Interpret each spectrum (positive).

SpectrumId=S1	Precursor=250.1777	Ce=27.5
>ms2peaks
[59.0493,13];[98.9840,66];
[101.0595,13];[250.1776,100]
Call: The ion is C13H25NNaO2+. This ion alone may not settle the call.

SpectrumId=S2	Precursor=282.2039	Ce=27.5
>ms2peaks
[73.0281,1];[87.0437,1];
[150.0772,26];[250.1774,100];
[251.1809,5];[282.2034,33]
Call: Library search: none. Formula: undetermined. Precursor loses CH4O to 250.1774. Small ions: 150.0772 C6H8N5+.

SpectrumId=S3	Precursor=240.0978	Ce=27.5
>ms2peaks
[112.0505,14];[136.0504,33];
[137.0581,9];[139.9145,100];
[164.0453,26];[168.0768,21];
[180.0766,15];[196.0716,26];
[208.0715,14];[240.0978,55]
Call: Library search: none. Formula: undetermined. Precursor loses CH4O to 208.0715, C2H4O2 to 180.0766. Small ions: 168.0768 C7H10N3O2+, 112.0505 C4H6N3O+.
